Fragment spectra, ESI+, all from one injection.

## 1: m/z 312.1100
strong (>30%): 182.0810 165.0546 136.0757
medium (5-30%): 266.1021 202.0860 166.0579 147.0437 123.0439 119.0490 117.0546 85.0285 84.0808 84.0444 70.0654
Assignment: Small ions: 136.0757 C8H10NO+, 123.0439 C7H7O2+, 117.0546 C5H9O3+, 85.0285 C4H5O2+, 84.0808 C5H10N+, 84.0444 C4H6NO+, 70.0654 C4H8N+. Ranked ion formulas (unconfirmed): C14H19ClN3O3+ 0.43; C13H19N3O4P+ 0.13. Retention 62 s.

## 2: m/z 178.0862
strong (>30%): 178.0862 [C10H12NO2+ precursor] 145.0285 136.0758 [C8H10NO+] 132.0809 [C9H10N+] 119.0491 [C8H7O+] 117.0337 [C8H5O+] 105.0701 [C8H9+]
medium (5-30%): 150.0546 [C8H8NO2+] 149.0595 [C9H9O2+] 147.0439 [C9H7O2+] 146.0320 91.0542 [C7H7+] 80.0497 [C5H6N+] 58.0656 [C3H8N+]
Assignment: Ion formula C10H12NO2+; adduct and structure open. (p = 1.00). Retention 65 s.
Ranked candidates for C10H13NO3 [M+H-H2O]+: N-Acetyldopamine, CC(=O)NCCc1ccc(O)c(O)c1, p=0.28; none of these, p=0.72

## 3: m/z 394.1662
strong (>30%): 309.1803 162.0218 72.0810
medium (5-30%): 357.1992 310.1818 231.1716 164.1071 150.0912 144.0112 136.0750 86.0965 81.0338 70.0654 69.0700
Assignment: Small ions: 164.1071 C10H14NO+, 150.0912 C9H12NO+, 86.0965 C5H12N+, 81.0338 C5H5O+, 72.0810 C4H10N+, 70.0654 C4H8N+, 69.0700 C5H9+. Retention 63 s.

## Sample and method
Source given for the study: C57BL/6N
Instrument: Q Exactive
Sample metadata: time: pre sleep deprivation; material: control food; method: C18 reverse phase, positive mode, Q Exactive; extract: methanol-water (1:1); latitude and longitude as deposited: 42.06 N, 87.67 W
Title: ONR Primary - Stool
